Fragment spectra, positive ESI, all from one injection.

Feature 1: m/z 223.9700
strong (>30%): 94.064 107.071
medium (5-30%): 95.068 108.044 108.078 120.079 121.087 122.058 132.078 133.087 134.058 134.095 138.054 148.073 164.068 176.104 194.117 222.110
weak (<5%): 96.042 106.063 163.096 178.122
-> No confident formula. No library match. Retention time: 14 s.

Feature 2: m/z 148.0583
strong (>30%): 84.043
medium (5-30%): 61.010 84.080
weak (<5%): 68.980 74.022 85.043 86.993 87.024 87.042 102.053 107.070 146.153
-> Mass differences fit CH2O2 + H2O to 84.043. Low-mass fragments fit 84.043 C4H6NO+. Often a marker: 84.043 (glutamate or glutamine fragment); isomers are possible. No confident formula. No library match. Retention time: 17 s.

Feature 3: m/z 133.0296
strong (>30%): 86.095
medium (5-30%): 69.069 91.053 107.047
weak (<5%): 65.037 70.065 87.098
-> Low-mass fragments fit 69.069 C5H9+. No confident formula. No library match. Retention time: 20 s.

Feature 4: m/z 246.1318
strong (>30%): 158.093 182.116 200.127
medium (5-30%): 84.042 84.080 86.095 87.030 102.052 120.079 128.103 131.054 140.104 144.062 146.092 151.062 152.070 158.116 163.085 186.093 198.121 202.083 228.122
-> Ion formula probably C11H20NO5+. Retention time: 23 s.
Annotated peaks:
84.080 = C5H10N+
86.095 = C5H12N+
120.079 = C8H10N+
151.062 = C8H9NO2+•
152.070 = C8H10NO2+
158.116 = C8H16NO2+
182.116 = C10H16NO2+
200.127 = C10H18NO3+
228.122 = C11H18NO4+

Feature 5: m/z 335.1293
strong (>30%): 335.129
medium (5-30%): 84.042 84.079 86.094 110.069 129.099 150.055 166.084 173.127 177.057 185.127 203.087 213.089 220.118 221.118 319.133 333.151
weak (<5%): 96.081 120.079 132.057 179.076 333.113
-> Mass differences fit C5H8O4 to 203.087. Low-mass fragments fit 120.079 C8H10N+, 110.069 C5H8N3+, 84.079 C5H10N+. Often a marker: 120.079 (phenylalanine immonium), 110.069 (histidine immonium), 84.079 (lysine or pipecolate immonium); isomers are possible. No confident formula. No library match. Retention time: 25 s.

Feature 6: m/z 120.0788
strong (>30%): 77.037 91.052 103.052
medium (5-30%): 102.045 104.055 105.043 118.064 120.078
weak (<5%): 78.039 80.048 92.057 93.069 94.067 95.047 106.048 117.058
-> Mass differences fit NH3 to 103.052. Low-mass fragments fit 118.064 C8H8N+, 103.052 C8H7+. No confident formula. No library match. Retention time: 27 s.

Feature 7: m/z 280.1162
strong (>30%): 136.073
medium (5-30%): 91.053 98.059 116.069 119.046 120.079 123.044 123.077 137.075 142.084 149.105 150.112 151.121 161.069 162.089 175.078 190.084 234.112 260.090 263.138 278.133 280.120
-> C14H18NO5+; most likely C14H17NO5 as [M+H]+. No structure assigned. Class: Carboxylic acids and derivatives. This scan alone may not settle the call. Retention time: 34 s.
Annotated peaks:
91.053 = C7H7+
98.059 = C5H8NO+
116.069 = C5H10NO2+
120.079 = C8H10N+
136.073 = C8H10NO+
190.084 = C11H12NO2+

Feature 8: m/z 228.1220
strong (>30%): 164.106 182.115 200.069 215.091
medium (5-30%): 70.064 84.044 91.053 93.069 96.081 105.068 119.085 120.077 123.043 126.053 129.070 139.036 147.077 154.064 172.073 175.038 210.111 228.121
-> Ion formula probably C11H18NO4+. Retention time: 35 s.
Annotated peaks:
70.064 = C4H8N+
84.044 = C4H6NO+
91.053 = C7H7+
93.069 = C7H9+
96.081 = C6H10N+
105.068 = C8H9+
119.085 = C9H11+
123.043 = C7H7O2+
126.053 = C6H8NO2+
164.106 = C10H14NO+
182.115 = C10H16NO2+
210.111 = C11H16NO3+
228.121 = C11H18NO4+ precursor

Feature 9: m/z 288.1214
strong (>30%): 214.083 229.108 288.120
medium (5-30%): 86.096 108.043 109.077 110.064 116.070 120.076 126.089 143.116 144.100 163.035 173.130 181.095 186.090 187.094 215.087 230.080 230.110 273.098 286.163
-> Ion formula probably C16H18NO4+. Retention time: 35 s.
Annotated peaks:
86.096 = C5H12N+
108.043 = C6H6NO+
116.070 = C5H10NO2+
126.089 = C7H12NO+
173.130 = C13H17+
186.090 = C12H12NO+
214.083 = C13H12NO2+
229.108 = C14H15NO2+•
230.080 = C13H12NO3+
273.098 = C15H15NO4+•
288.120 = C16H18NO4+ precursor

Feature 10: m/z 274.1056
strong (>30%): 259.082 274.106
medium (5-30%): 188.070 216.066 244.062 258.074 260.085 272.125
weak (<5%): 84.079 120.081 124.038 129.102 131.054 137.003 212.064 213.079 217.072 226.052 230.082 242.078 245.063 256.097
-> C15H16NO4+; most likely C15H15NO4 as [M+H]+. No structure assigned. This scan alone may not settle the call. Retention time: 38 s.
Annotated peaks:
124.038 = C6H6NO2+
242.078 = C14H12NO3+
258.074 = C14H12NO4+
259.082 = C14H13NO4+•
274.106 = C15H16NO4+ precursor

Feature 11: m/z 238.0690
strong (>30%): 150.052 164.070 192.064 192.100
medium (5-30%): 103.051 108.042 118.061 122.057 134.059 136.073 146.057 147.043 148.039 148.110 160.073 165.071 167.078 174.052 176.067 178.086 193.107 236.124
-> C11H12NO5+; most likely C11H11NO5 as [M+H]+. No structure assigned. Retention time: 39 s.

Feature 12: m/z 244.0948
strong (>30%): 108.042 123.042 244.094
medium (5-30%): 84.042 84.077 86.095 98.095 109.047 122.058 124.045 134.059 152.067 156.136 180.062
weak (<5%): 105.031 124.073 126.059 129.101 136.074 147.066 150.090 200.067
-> The ion is C14H14NO3+. This scan alone may not settle the call. Retention time: 40 s.

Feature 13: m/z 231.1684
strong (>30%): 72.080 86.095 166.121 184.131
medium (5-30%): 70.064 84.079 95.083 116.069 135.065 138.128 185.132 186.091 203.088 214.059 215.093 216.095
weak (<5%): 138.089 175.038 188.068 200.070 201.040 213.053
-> C11H23N2O3+; most likely C11H22N2O3 as [M+H]+. No structure assigned. Class: Carboxylic acids and derivatives. This scan alone may not settle the call. Retention time: 48 s.
Annotated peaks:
70.064 = C4H8N+
72.080 = C4H10N+
84.079 = C5H10N+
86.095 = C5H12N+
116.069 = C5H10NO2+
138.089 = C8H12NO+
166.121 = C10H16NO+
184.131 = C10H18NO2+

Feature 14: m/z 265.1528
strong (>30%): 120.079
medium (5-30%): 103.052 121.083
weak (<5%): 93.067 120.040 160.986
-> Likely Phenylalanylvaline, CC(C)C(NC(=O)C(N)Cc1ccccc1)C(=O)O or a close isomer (C14H20N2O3, [M+H]+). Retention time: 82 s.
Structure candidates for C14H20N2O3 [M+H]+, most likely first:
77% Phenylalanylvaline, CC(C)C(NC(=O)C(N)Cc1ccccc1)C(=O)O
23% none of these
Annotated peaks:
103.052 = C8H7+
120.079 = C8H10N+

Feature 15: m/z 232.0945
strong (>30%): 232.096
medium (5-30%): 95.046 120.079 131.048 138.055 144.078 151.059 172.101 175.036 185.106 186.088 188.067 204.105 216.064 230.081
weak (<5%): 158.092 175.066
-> Mass differences fit CH2O2 to 186.088, C2H2O3 to 158.092. Low-mass fragments fit 120.079 C8H10N+. Often a marker: 120.079 (phenylalanine immonium); isomers are possible. No confident formula. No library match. Retention time: 83 s.

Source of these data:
Organism or sample type: Homo sapiens
Acquired on: maXis
Preparation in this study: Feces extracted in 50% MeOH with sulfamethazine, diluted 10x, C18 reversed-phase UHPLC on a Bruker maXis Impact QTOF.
This injection: clinical group: HIV infection with opioid and methamphetamine addiction; treatment: no buffer; method: C18 RP-UHPLC, Bruker maXis Impact; material: feces; extract: 50% methanol
Title: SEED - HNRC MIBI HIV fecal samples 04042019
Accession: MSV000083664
